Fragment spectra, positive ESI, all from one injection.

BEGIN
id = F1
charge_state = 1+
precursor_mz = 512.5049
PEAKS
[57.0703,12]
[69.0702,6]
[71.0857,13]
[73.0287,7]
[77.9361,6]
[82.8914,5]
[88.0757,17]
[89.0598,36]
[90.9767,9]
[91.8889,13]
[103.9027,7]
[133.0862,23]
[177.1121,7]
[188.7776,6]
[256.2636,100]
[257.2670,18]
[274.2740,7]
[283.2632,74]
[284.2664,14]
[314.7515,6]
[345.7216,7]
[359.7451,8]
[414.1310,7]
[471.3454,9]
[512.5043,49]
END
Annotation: Tentative composition C32H66NO3+. A better scan would help confirm this. Elutes at 422 s.
Assigned peaks: 57.0703 C4H9+; 69.0702 C5H9+; 71.0857 C5H11+; 73.0287 C3H5O2+; 88.0757 C4H10NO+; 256.2636 C16H34NO+; 274.2740 C16H36NO2+; 283.2632 C18H35O2+; 512.5043 C32H66NO3+ (precursor)

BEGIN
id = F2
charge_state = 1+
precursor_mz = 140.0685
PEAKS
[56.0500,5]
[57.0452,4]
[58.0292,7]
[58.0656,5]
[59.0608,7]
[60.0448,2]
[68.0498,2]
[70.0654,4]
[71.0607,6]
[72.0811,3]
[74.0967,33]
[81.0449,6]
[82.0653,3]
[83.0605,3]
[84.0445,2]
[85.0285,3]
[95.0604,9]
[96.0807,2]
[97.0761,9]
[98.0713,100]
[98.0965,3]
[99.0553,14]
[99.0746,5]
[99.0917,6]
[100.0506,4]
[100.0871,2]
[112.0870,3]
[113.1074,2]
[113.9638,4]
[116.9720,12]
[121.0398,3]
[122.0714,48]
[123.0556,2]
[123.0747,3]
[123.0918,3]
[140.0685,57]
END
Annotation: By mass alone: 99.0553 C4H7N2O+, 98.0713 C4H8N3+, 95.0604 C5H7N2+, 81.0449 C4H5N2+, 71.0607 C3H7N2+, 59.0608 C2H7N2+, 58.0656 C3H8N+, 58.0292 C2H4NO+. No confident formula. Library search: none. Elutes at 423 s.

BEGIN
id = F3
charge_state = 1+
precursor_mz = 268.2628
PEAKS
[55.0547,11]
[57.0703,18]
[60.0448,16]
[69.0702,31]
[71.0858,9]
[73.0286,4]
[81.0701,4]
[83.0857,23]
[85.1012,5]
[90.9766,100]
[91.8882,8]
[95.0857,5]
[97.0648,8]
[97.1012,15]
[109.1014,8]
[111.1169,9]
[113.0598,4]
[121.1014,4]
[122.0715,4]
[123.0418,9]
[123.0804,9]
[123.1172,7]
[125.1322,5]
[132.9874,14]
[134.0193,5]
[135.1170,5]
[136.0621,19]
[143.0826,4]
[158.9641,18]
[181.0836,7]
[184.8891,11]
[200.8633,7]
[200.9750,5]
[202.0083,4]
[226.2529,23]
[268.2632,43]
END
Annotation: Tentative composition C17H34NO+. A better scan would help confirm this. Elutes at 424 s.

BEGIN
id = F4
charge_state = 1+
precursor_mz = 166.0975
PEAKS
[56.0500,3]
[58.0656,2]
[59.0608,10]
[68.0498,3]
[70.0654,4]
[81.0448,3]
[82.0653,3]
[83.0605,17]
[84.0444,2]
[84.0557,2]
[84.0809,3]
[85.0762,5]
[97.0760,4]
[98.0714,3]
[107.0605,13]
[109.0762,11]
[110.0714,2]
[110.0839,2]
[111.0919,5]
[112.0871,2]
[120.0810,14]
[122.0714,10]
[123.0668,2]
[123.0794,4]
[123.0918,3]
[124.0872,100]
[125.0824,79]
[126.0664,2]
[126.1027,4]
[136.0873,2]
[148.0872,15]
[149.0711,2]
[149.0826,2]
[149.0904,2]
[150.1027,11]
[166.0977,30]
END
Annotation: Ion C8H12N3O+, likely [M+H]+ of C8H11N3O; structure open. Elutes at 426 s.
Ranked candidates for C8H11N3O [M+H]+: N-(2,5-dimethylpyrimidin-4-yl)acetamide, CC(=O)Nc1nc(C)ncc1C (in silico): 9%; CC(=O)Nc1cnc(C)nc1C (in silico): 4%; CC(=O)Nc1nc(C)cnc1C (in silico): 4%; not listed: 83%
Assigned peaks: 59.0608 C2H7N2+; 83.0605 C4H7N2+ loss of C4H5NO; 85.0762 C4H9N2+ loss of C4H3NO; 97.0760 C5H9N2+ loss of C3H3NO; 107.0605 C6H7N2+ loss of C2H5NO; 109.0762 C6H9N2+ loss of C2H3NO; 111.0919 C6H11N2+ loss of C2HNO; 122.0714 C6H8N3+ loss of C2H4O; 124.0872 C6H10N3+ loss of C2H2O; 148.0872 C8H10N3+ loss of H2O; 166.0977 C8H12N3O+ (precursor)

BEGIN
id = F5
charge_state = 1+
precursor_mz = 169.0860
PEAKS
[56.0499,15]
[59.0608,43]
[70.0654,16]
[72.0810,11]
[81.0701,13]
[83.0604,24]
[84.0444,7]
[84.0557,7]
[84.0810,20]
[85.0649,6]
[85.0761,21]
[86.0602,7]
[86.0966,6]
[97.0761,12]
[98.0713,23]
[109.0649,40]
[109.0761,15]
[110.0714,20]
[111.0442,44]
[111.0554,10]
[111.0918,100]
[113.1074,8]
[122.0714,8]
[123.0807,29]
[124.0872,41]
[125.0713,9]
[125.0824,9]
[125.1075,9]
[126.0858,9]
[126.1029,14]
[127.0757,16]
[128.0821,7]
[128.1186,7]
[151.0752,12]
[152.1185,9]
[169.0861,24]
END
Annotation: Precursor loses H2O to 151.0752, C2H2O to 127.0757, CH2O2 to 123.0807, C2H4O2 to 109.0649. By mass alone: 128.0821 C5H10N3O+, 127.0757 C7H11O2+, 125.0713 C6H9N2O+, 124.0872 C6H10N3+, 123.0807 C8H11O+, 122.0714 C6H8N3+, 111.0918 C6H11N2+, 111.0554 C5H7N2O+, 111.0442 C6H7O2+, 110.0714 C5H8N3+, 109.0761 C6H9N2+, 109.0649 C7H9O+, 98.0713 C4H8N3+, 97.0761 C5H9N2+, 85.0649 C5H9O+, 81.0701 C6H9+, 59.0608 C2H7N2+. Often a marker: 110.0714 (histidine immonium); isomers are possible. No confident formula. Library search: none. Elutes at 426 s.

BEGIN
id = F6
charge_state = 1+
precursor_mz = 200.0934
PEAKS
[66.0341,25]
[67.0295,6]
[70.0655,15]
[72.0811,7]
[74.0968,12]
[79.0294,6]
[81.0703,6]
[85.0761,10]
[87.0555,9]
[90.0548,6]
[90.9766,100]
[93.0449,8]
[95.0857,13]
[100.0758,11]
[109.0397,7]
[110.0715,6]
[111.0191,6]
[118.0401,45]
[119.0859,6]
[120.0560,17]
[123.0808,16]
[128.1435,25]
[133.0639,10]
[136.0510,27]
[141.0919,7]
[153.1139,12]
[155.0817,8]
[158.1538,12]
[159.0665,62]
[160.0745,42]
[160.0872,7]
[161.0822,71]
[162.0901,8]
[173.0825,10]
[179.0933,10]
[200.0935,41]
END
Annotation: Tentative composition C10H10N5+. This spectrum alone may not be enough to confirm it. Elutes at 429 s.
Assigned peaks: 66.0341 C4H4N+; 67.0295 C3H3N2+; 79.0294 C4H3N2+; 93.0449 C5H5N2+; 118.0401 C6H4N3+ loss of C4H6N2; 120.0560 C6H6N3+ loss of C4H4N2; 159.0665 C8H7N4+ loss of C2H3N; 160.0745 C8H8N4+•; 160.0872 C9H10N3+ loss of CN2; 161.0822 C8H9N4+ loss of C2HN; 173.0825 C9H9N4+ loss of HCN; 200.0935 C10H10N5+ (precursor)

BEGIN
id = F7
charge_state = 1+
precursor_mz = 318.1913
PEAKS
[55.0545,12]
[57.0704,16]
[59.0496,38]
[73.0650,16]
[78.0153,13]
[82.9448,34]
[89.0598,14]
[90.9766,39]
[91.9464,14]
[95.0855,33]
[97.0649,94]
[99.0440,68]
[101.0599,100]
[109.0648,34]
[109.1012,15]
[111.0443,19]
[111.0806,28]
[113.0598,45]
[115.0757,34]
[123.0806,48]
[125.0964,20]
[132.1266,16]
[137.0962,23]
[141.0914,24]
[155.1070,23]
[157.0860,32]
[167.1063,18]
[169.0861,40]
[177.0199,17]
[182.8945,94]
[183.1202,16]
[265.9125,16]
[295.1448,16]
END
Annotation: Ion C15H28NO6+, likely [M+NH4]+ of C15H24O6; structure open. Elutes at 432 s.
Assigned peaks: 55.0545 C4H7+; 57.0704 C4H9+; 59.0496 C3H7O+; 73.0650 C4H9O+; 89.0598 C4H9O2+; 95.0855 C7H11+; 97.0649 C6H9O+; 99.0440 C5H7O2+; 101.0599 C5H9O2+; 109.0648 C7H9O+; 109.1012 C8H13+; 111.0443 C6H7O2+; 111.0806 C7H11O+; 113.0598 C6H9O2+; 115.0757 C6H11O2+; 123.0806 C8H11O+; 125.0964 C8H13O+; 137.0962 C9H13O+; 141.0914 C8H13O2+; 155.1070 C9H15O2+; 157.0860 C8H13O3+; 167.1063 C10H15O2+; 169.0861 C9H13O3+

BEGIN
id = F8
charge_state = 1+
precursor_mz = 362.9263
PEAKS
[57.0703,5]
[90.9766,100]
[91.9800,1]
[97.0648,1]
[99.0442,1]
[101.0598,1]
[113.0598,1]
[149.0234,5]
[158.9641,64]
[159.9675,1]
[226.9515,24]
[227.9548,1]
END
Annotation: Likely salt cluster ion: C5H5O10Na6+. Elutes at 433 s.

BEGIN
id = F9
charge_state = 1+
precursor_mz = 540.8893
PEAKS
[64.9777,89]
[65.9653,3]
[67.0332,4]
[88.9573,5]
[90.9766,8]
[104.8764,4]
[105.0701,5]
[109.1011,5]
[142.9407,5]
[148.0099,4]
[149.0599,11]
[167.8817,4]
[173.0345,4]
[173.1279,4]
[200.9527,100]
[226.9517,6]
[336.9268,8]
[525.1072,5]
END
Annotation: Likely inorganic or metal-containing ion. Elutes at 433 s.

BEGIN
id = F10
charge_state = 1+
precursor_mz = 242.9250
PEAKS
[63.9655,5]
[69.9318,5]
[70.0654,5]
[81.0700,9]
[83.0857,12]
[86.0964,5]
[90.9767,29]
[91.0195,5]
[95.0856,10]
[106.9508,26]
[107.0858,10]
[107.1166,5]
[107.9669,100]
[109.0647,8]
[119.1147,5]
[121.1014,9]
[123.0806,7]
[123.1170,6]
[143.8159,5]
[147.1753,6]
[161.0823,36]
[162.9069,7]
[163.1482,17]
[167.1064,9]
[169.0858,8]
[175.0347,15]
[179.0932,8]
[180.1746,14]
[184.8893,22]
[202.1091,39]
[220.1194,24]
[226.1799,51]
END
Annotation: No confident formula. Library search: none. Elutes at 433 s.

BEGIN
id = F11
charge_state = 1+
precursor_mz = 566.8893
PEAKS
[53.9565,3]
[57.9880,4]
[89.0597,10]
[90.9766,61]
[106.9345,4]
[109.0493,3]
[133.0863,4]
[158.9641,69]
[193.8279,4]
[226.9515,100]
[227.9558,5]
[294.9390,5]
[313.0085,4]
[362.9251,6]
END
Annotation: Likely inorganic or metal-containing ion. Elutes at 434 s.

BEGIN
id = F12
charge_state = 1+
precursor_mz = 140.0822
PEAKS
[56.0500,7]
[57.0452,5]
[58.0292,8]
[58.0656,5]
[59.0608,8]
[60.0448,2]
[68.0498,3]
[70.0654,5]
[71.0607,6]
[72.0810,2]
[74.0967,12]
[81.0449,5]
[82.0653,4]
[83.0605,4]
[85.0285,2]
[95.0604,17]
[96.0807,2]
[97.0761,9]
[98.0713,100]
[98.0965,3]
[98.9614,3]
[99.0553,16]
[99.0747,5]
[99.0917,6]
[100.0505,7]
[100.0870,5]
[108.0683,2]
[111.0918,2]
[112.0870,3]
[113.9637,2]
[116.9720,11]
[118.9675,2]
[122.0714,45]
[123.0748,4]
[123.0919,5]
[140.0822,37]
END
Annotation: Ion C6H10N3O+, likely [M+H]+ of C6H9N3O; structure open. Elutes at 434 s.
Assigned peaks: 56.0500 C3H6N+ loss of C3H4N2O; 57.0452 C2H5N2+ loss of C4H5NO; 58.0292 C2H4NO+ loss of C4H6N2; 58.0656 C3H8N+ loss of C3H2N2O; 59.0608 C2H7N2+ loss of C4H3NO; 70.0654 C4H8N+ loss of C2H2N2O; 71.0607 C3H7N2+ loss of C3H3NO; 81.0449 C4H5N2+ loss of C2H5NO; 82.0653 C5H8N+ loss of CH2N2O; 95.0604 C5H7N2+ loss of CH3NO; 97.0761 C5H9N2+ loss of HNCO; 98.0713 C4H8N3+ loss of C2H2O; 99.0553 C4H7N2O+ loss of C2H3N; 100.0505 C3H6N3O+ loss of C3H4; 122.0714 C6H8N3+ loss of H2O; 140.0822 C6H10N3O+ (precursor)

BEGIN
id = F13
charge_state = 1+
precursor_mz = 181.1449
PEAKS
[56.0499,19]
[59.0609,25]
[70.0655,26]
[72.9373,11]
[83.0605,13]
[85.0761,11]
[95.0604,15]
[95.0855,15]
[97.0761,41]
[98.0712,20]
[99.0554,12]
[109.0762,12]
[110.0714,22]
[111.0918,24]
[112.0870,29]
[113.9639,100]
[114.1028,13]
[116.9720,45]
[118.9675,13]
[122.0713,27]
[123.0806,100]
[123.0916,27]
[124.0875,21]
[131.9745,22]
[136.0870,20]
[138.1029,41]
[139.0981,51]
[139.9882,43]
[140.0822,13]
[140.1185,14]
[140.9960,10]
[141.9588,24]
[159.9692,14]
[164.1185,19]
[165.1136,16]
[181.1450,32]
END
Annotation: Ion formula C9H17N4+; adduct and structure open. A better scan would help confirm this. Elutes at 435 s.
Assigned peaks: 56.0499 C3H6N+; 59.0609 C2H7N2+; 70.0655 C4H8N+; 83.0605 C4H7N2+ loss of C5H10N2; 85.0761 C4H9N2+ loss of C5H8N2; 95.0604 C5H7N2+ loss of C4H10N2; 95.0855 C7H11+ loss of C2H6N4; 97.0761 C5H9N2+ loss of C4H8N2; 98.0712 C4H8N3+ loss of C5H9N; 109.0762 C6H9N2+ loss of C3H8N2; 110.0714 C5H8N3+ loss of C4H9N; 111.0918 C6H11N2+ loss of C3H6N2; 112.0870 C5H10N3+ loss of C4H7N; 114.1028 C5H12N3+ loss of C4H5N; 122.0713 C6H8N3+ loss of C3H9N; 123.0916 C7H11N2+ loss of C2H6N2; 124.0875 C6H10N3+ loss of C3H7N; 136.0870 C7H10N3+ loss of C2H7N; 138.1029 C7H12N3+ loss of C2H5N; 139.0981 C6H11N4+ loss of C3H6; 140.1185 C7H14N3+ loss of C2H3N; 164.1185 C9H14N3+ loss of NH3; 165.1136 C8H13N4+ loss of CH4; 181.1450 C9H17N4+ (precursor)

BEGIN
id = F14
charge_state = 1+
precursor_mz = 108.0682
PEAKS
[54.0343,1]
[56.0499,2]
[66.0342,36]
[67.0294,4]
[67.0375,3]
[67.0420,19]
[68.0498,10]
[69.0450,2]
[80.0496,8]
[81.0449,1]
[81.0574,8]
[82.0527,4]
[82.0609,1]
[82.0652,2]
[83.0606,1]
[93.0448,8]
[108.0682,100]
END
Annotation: Precursor loses HCN to 81.0574. By mass alone: 93.0448 C5H5N2+, 80.0496 C5H6N+, 69.0450 C3H5N2+, 68.0498 C4H6N+, 67.0294 C3H3N2+, 66.0342 C4H4N+. No confident formula. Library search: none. Elutes at 436 s.

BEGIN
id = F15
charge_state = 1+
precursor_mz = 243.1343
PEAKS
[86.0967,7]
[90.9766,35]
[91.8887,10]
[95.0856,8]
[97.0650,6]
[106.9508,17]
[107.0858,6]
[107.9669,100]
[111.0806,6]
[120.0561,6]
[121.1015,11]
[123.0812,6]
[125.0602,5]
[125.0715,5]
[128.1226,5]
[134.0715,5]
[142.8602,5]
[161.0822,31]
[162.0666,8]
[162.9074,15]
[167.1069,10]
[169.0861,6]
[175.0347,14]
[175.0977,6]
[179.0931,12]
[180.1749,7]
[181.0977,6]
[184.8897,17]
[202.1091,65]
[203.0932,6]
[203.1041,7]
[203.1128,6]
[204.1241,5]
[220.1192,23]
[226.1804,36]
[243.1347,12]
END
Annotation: By mass alone: 167.1069 C10H15O2+, 161.0822 C8H9N4+, 134.0715 C7H8N3+, 125.0715 C6H9N2O+, 125.0602 C7H9O2+, 121.1015 C9H13+, 120.0561 C6H6N3+, 111.0806 C7H11O+, 107.0858 C8H11+, 97.0650 C6H9O+, 95.0856 C7H11+, 86.0967 C5H12N+. No confident formula. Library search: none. Elutes at 437 s.

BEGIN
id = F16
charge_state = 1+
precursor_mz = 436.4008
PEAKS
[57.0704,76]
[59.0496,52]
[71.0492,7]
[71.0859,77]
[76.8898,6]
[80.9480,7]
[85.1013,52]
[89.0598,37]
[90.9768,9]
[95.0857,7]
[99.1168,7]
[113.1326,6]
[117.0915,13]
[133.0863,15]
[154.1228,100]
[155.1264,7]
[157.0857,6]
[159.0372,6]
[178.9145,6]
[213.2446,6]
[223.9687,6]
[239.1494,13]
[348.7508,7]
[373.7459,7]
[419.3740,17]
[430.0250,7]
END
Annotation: Tentative composition C24H54NO5+. Likely class: Organooxygen compounds. A better scan would help confirm this. Elutes at 437 s.
Assigned peaks: 57.0704 C4H9+; 59.0496 C3H7O+; 71.0492 C4H7O+; 71.0859 C5H11+; 85.1013 C6H13+; 95.0857 C7H11+; 99.1168 C7H15+; 113.1326 C8H17+; 117.0915 C6H13O2+; 154.1228 C9H16NO+; 157.0857 C8H13O3+; 419.3740 C24H51O5+ loss of NH3
